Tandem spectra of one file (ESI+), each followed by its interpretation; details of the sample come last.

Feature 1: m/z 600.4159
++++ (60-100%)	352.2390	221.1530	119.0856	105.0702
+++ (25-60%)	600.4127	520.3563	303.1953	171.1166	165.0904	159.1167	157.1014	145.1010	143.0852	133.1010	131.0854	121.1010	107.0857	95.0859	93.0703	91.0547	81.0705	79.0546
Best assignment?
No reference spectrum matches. No formula scored well. Low-mass fragments fit 171.1166 C13H15+, 159.1167 C12H15+, 157.1014 C12H13+, 145.1010 C11H13+, 143.0852 C11H11+, 133.1010 C10H13+, 131.0854 C10H11+, 121.1010 C9H13+, 119.0856 C9H11+, 107.0857 C8H11+, 105.0702 C8H9+, 95.0859 C7H11+, 93.0703 C7H9+, 91.0547 C7H7+, 79.0546 C6H7+. Often a marker: 91.0547 (benzyl or tropylium); isomers are possible. Collision energy 27.5.

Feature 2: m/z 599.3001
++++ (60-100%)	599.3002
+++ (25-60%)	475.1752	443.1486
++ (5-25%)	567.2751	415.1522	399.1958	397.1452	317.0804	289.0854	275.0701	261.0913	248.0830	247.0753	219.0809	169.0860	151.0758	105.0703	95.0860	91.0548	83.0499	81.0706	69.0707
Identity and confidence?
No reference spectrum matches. No formula scored well. Mass differences fit CH4O to 567.2751. Low-mass fragments fit 169.0860 C9H13O3+, 151.0758 C9H11O2+, 105.0703 C8H9+, 95.0860 C7H11+. Collision energy 27.5.

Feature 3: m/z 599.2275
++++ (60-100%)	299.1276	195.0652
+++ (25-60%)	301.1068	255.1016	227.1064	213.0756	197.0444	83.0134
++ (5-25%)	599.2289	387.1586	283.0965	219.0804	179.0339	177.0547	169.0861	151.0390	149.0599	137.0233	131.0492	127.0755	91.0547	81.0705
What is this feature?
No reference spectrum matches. Formula candidates: C35H35O9+ 0.89. The first would be C35H34O9 as [M+H]+. If C35H35O9+: peaks explained: 387.1586 C25H23O4+, 301.1068 C17H17O5+, 299.1276 C18H19O4+, 283.0965 C17H15O4+, 255.1016 C16H15O3+, 227.1064 C15H15O2+, 219.0804 C16H11O+, 213.0756 C10H13O5+, 197.0444 C9H9O5+, 195.0652 C10H11O4+, 179.0339 C9H7O4+, 177.0547 C10H9O3+, 169.0861 C9H13O3+, 151.0390 C8H7O3+, 149.0599 C9H9O2+, 137.0233 C7H5O3+, 131.0492 C9H7O+, 127.0755 C7H11O2+, 91.0547 C7H7+, 83.0134 C4H3O2+, 81.0705 C6H9+. Collision energy 27.5.

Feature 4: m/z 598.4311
++++ (60-100%)	463.3057	93.0704 [C7H9+]	81.0705 [C6H9+]
+++ (25-60%)	269.1746 [C15H25O4+]	107.0857 [C8H11+]	95.0860 [C7H11+]	91.0547 [C7H7+]	84.0450	79.0549 [C6H7+]	67.0550 [C5H7+]
++ (5-25%)	300.1306	299.1272 [C18H19O4+]	195.1376 [C12H19O2+]	195.0650 [C10H11O4+]	149.1327 [C11H17+]	133.1010 [C10H13+]	131.0855 [C10H11+]	121.1015 [C9H13+]	105.0703 [C8H9+]	83.0863 [C6H11+]	69.0707 [C5H9+]	55.0551 [C4H7+]
Which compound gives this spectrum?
Ion formula probably C33H60NO8+. Confidence 0.81. Collision energy 27.5.

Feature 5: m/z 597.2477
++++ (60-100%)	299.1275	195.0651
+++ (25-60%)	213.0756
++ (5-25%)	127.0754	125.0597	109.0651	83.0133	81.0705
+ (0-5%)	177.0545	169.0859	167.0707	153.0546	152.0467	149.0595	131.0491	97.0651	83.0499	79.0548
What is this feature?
Possibly a dimer of the ion at 299.1275. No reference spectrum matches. Formula candidates: C36H37O8+ 0.75. The first would be C36H36O8 as [M+H]+. If C36H37O8+: fragments: 299.1275 C18H19O4+, 213.0756 C10H13O5+, 195.0651 C10H11O4+, 177.0545 C10H9O3+, 153.0546 C8H9O3+, 149.0595 C9H9O2+, 131.0491 C9H7O+, 127.0754 C7H11O2+, 125.0597 C7H9O2+, 109.0651 C7H9O+, 83.0133 C4H3O2+, 81.0705 C6H9+. Collision energy 27.5.

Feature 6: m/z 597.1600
++++ (60-100%)	107.0495 [C7H7O+]
+++ (25-60%)	303.0499 [C15H11O7+]
++ (5-25%)	295.1172 [C15H19O6+]	149.0598 [C9H9O2+]	129.0548 [C6H9O3+]	111.0444 [C6H7O2+]	69.0343 [C4H5O+]
+ (0-5%)	315.0498	121.0651 [C8H9O+]	85.0289	83.0498 [C5H7O+]
What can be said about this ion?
Ion formula probably C30H29O13+. Confidence 0.87. Collision energy 27.5.

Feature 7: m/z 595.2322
++++ (60-100%)	131.0492 [C9H7O+]
+++ (25-60%)	103.0546 [C8H7+]
++ (5-25%)	465.1907 [C27H29O7+ (C9H6O lost)]	447.1801 [C27H27O6+ (C9H8O2 lost)]	379.1901 [C24H27O4+]	179.1430 [C12H19O+]
+ (0-5%)	595.2327 [C36H35O8+ (precursor)]	205.0858	173.0598	95.0496
What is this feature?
Ion formula probably C36H35O8+. Confidence 0.55. Collision energy 27.5.

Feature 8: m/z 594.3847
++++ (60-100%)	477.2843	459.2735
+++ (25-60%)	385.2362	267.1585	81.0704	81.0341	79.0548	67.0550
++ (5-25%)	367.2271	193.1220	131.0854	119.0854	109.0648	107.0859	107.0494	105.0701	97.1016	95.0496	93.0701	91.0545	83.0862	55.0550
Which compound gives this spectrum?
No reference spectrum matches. No formula scored well. Low-mass fragments fit 131.0854 C10H11+, 119.0854 C9H11+, 109.0648 C7H9O+, 107.0859 C8H11+, 107.0494 C7H7O+, 105.0701 C8H9+, 97.1016 C7H13+, 95.0496 C6H7O+, 93.0701 C7H9+, 91.0545 C7H7+. Often a marker: 91.0545 (benzyl or tropylium); isomers are possible. Collision energy 27.5.

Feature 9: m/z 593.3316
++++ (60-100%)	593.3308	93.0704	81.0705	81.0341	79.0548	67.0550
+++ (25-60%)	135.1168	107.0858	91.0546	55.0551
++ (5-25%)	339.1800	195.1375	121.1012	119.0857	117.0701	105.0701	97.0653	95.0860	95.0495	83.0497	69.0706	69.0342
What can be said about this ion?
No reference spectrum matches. No formula scored well. Low-mass fragments fit 135.1168 C10H15+, 121.1012 C9H13+, 119.0857 C9H11+, 117.0701 C9H9+, 107.0858 C8H11+, 105.0701 C8H9+, 97.0653 C6H9O+, 95.0860 C7H11+, 95.0495 C6H7O+, 93.0704 C7H9+, 91.0546 C7H7+. Often a marker: 91.0546 (benzyl or tropylium); isomers are possible. Collision energy 27.5.

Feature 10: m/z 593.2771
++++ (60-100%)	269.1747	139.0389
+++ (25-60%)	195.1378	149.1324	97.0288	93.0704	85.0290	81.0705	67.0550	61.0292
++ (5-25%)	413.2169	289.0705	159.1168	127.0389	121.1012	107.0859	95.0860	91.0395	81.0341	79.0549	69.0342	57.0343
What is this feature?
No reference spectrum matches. No formula scored well. Low-mass fragments fit 159.1168 C12H15+, 149.1324 C11H17+, 139.0389 C7H7O3+, 127.0389 C6H7O3+, 121.1012 C9H13+, 107.0859 C8H11+, 97.0288 C5H5O2+, 95.0860 C7H11+, 93.0704 C7H9+, 91.0395 C3H7O3+. Collision energy 27.5.

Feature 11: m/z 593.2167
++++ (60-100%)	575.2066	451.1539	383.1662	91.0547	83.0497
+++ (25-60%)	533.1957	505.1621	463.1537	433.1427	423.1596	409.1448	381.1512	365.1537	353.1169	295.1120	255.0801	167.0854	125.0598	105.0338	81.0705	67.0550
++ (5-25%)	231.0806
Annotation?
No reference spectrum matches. No formula scored well. Mass differences fit H2O to 575.2066, C2H4O2 to 533.1957. Low-mass fragments fit 125.0598 C7H9O2+, 91.0547 C7H7+. Often a marker: 91.0547 (benzyl or tropylium); isomers are possible. Collision energy 27.5.

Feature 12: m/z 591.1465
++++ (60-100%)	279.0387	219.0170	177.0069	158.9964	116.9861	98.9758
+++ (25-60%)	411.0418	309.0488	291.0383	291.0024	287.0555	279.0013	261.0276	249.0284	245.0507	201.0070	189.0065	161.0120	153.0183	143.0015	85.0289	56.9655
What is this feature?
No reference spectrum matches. No formula scored well. Low-mass fragments fit 85.0289 C4H5O2+. Collision energy 27.5.

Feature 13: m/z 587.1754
++++ (60-100%)	139.0388 [C7H7O3+]
+++ (25-60%)	267.1223 [C14H19O5+]	165.0547 [C9H9O3+]	163.0390 [C9H7O3+]	153.0181 [C7H5O4+]	129.0910 [C7H13O2+]	69.0706 [C5H9+]
++ (5-25%)	315.0863 [C17H15O6+]	301.0700 [C16H13O6+]	247.0963 [C14H15O4+]	235.0969 [C13H15O4+]	229.0857 [C14H13O3+]	217.0855 [C13H13O3+]	205.0493 [C11H9O4+]	179.0704 [C10H11O3+]	177.0539 [C10H9O3+]	151.0393 [C8H7O3+]	97.0653 [C6H9O+]	85.0655 [C5H9O+]	71.0500 [C4H7O+]	69.0341 [C4H5O+]	57.0343 [C3H5O+]
What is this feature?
Ion C29H31O13+, likely [M+H]+ of C29H30O13; structure open. Confidence 0.79. Collision energy 27.5.

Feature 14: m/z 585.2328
++++ (60-100%)	359.1485 [C20H23O6+]
+++ (25-60%)	327.1223 [C19H19O5+]
++ (5-25%)	371.1488 [C21H23O6+]	313.1067 [C18H17O5+]	309.1113	299.1271 [C18H19O4+]	283.0967 [C17H15O4+]	255.1010 [C16H15O3+]	253.1221 [C17H17O2+]	253.0859 [C16H13O3+]	240.0779	153.0545 [C8H9O3+]	151.0390 [C8H7O3+]	125.0597 [C7H9O2+]	121.0285 [C7H5O2+]	111.0444 [C6H7O2+]	110.0366	65.0393 [C5H5+]
+ (0-5%)	341.1388	295.0966	281.1118	281.0854
Best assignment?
Ion C31H37O11+, likely [M+H]+ of C31H36O11; structure open. Confidence 0.81. Collision energy 27.5.
Structure candidates for C31H36O11 [M+H]+, most likely first: COc1cc(C(=O)C(CO)Oc2c(OC)cc(C3Oc4c(OC)cc(CCCO)cc4C3CO)cc2OC)ccc1O (in silico), p=15% | none of these, p=85%

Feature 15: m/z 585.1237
++++ (60-100%)	121.0286 [C7H5O2+]
++ (5-25%)	447.0928 [C21H19O11+ (C7H6O3 lost)]	361.0538	343.0445 [C17H11O8+]	329.0294 [C16H9O8+]	249.0753 [C13H13O5+]
+ (0-5%)	481.0770	465.1035	429.0807	411.0714	385.0539	331.0450 [C16H11O8+]	315.0490	297.0396	267.0862	153.0179 [C7H5O4+]	139.0387	111.0442 [C6H7O2+]	81.0704	65.0393
Identity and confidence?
Ion C28H25O14+, likely [M+H]+ of C28H24O14; structure open. Class: Flavonoids. Confidence 0.88. Collision energy 27.5.
Structure candidates for C28H24O14 [M+H]+, most likely first: CC1OC(Oc2c(-c3cc(O)c(O)c(O)c3)oc3cc(O)cc(O)c3c2=O)C(OC(=O)c2ccc(O)cc2)C(O)C1O, p=24% | none of these, p=76%

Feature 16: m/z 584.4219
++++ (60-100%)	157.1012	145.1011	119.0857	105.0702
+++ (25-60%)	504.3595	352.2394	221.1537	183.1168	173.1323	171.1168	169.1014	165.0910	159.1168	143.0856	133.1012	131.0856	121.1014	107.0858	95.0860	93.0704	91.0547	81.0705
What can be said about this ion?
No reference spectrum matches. No formula scored well. Low-mass fragments fit 173.1323 C13H17+, 171.1168 C13H15+, 169.1014 C13H13+, 159.1168 C12H15+, 157.1012 C12H13+, 145.1011 C11H13+, 143.0856 C11H11+, 133.1012 C10H13+, 131.0856 C10H11+, 121.1014 C9H13+, 119.0857 C9H11+, 107.0858 C8H11+, 105.0702 C8H9+, 95.0860 C7H11+, 93.0704 C7H9+, 91.0547 C7H7+. Often a marker: 91.0547 (benzyl or tropylium); isomers are possible. Collision energy 27.5.

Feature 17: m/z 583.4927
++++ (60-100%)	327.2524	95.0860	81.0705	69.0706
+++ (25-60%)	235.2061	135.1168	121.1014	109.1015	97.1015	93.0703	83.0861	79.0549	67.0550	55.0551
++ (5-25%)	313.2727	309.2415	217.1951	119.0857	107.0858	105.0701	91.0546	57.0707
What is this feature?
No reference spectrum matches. No formula scored well. Low-mass fragments fit 135.1168 C10H15+, 121.1014 C9H13+, 119.0857 C9H11+, 109.1015 C8H13+, 107.0858 C8H11+, 105.0701 C8H9+, 97.1015 C7H13+, 95.0860 C7H11+, 93.0703 C7H9+, 91.0546 C7H7+. Often a marker: 91.0546 (benzyl or tropylium); isomers are possible. Collision energy 27.5.

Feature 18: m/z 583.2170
++++ (60-100%)	153.0545 [C8H9O3+]
+++ (25-60%)	357.1331 [C20H21O6+]	339.1226 [C20H19O5+]	325.1067 [C19H17O5+]	151.0389 [C8H7O3+]	111.0443 [C6H7O2+]
++ (5-25%)	369.1328 [C21H21O6+]	307.0960 [C19H15O4+]	297.1121 [C18H17O4+]	253.0860 [C16H13O3+]	247.0966 [C14H15O4+]	219.0812 [C16H11O+]	167.0703 [C9H11O3+]	161.0594 [C10H9O2+]	137.0595 [C8H9O2+]	125.0598 [C7H9O2+]	121.0286 [C7H5O2+]	110.0365 [C6H6O2+•]	107.0492 [C7H7O+]	93.0340 [C6H5O+]	67.0549 [C5H7+]	65.0393 [C5H5+]
Best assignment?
Ion formula probably C31H35O11+. Confidence 0.81. Collision energy 27.5.

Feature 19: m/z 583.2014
++++ (60-100%)	137.0597 [C8H9O2+]	105.0702 [C8H9+]	91.0547 [C7H7+]
+++ (25-60%)	415.1394 [C22H23O8+ (C5H12O6 lost)]	391.1184	387.1441 [C21H23O7+ (C6H12O7 lost)]	379.1172	167.0703 [C9H11O3+]
++ (5-25%)	481.1497 [C26H25O9+ (CH10O5 lost)]	433.1268	409.1266	403.1174 [C24H19O6+ (C3H16O8 lost)]	367.1184	349.1077	337.1067	325.1057	313.1062	205.0496 [C11H9O4+]	181.0497 [C9H9O4+]	151.0384 [C8H7O3+]	115.0543 [C9H7+]	85.0288 [C4H5O2+]
Annotation?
Likely O=C(CCc1ccccc1)c1c(O)c(C2OC(CO)C(O)C(O)C2O)c(O)c(C2OC(CO)C(O)C(O)C2O)c1O or a close isomer (C27H34O14, [M+H]+). Class: Linear 1,3-diarylpropanoids. Confidence 0.83. Collision energy 27.5.
Structure candidates for C27H34O14 [M+H]+, most likely first: O=C(CCc1ccccc1)c1c(O)c(C2OC(CO)C(O)C(O)C2O)c(O)c(C2OC(CO)C(O)C(O)C2O)c1O, p=26% | none of these, p=74%

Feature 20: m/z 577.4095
++++ (60-100%)	105.0703 [C8H9+]	95.0860 [C7H11+]	93.0704 [C7H9+]	81.0705 [C6H9+]	79.0549 [C6H7+]	67.0550 [C5H7+]
+++ (25-60%)	545.3830 [C33H53O6+ (CH4O lost)]	527.3731 [C33H51O5+ (CH6O2 lost)]	159.1167 [C12H15+]	145.1013 [C11H13+]	133.1013 [C10H13+]	131.0856 [C10H11+]	121.1014 [C9H13+]	119.0857 [C9H11+]	109.1015 [C8H13+]	107.0859 [C8H11+]	91.0547 [C7H7+]	83.0862 [C6H11+]	69.0706 [C5H9+]	55.0551 [C4H7+]
++ (5-25%)	267.1589 [C15H23O4+]	147.1169 [C11H15+]
Which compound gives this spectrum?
Ion C34H57O7+, likely [M+H]+ of C34H56O7; structure open. Confidence 0.76. Collision energy 27.5.

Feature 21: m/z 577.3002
++++ (60-100%)	139.0388 [C7H7O3+]
++ (5-25%)	289.0704 [C15H13O6+]	163.0390 [C9H7O3+]	151.0389 [C8H7O3+]
+ (0-5%)	253.2160	205.0492	123.0442
What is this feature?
Ion formula probably C31H45O10+. Confidence 0.55. Collision energy 27.5.

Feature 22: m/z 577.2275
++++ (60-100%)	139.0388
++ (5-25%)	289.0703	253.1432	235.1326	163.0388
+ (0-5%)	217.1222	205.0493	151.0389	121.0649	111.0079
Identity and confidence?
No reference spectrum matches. Formula candidates: C29H37O12+ 0.86. The first would be C29H36O12 as [M+H]+. If C29H37O12+: fragment formulas: 289.0703 C15H13O6+, 253.1432 C14H21O4+, 235.1326 C14H19O3+, 217.1222 C14H17O2+, 205.0493 C11H9O4+, 163.0388 C9H7O3+, 151.0389 C8H7O3+, 139.0388 C7H7O3+. Collision energy 27.5.

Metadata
Species named by the depositors: Morella rubra
Acquired on: Q Exactive
Dataset: Reference metabolome of Morella rubra, several tissues, redundant spectra removed
